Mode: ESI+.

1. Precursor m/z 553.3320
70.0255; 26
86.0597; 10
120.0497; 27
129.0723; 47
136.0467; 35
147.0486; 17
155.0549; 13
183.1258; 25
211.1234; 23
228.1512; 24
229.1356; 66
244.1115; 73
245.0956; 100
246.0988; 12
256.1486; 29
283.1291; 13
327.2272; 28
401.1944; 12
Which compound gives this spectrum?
Fragments with one fitting formula: 86.0597 C4H8NO+. Formula: undetermined. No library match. Observed at 153 s.

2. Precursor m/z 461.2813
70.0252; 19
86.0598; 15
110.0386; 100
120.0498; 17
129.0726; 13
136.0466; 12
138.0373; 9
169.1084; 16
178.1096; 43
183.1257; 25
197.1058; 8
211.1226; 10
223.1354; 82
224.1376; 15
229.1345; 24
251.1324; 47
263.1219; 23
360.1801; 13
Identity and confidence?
Fragments with one fitting formula: 169.1084 C7H13N4O+, 86.0598 C4H8NO+. Formula: undetermined. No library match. Observed at 160 s.

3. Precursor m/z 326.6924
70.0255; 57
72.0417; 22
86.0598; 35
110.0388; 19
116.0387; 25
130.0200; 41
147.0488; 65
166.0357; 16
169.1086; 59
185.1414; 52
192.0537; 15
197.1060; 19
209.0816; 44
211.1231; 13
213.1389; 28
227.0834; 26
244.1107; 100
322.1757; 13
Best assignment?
Fragments with one fitting formula: 86.0598 C4H8NO+. Formula: undetermined. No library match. Observed at 163 s.

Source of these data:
Organism: Paenibacillus
Mass spectrometer: impact HD
Time: 48 h
Medium: BHI
Material: bacterial culture extract
Dataset: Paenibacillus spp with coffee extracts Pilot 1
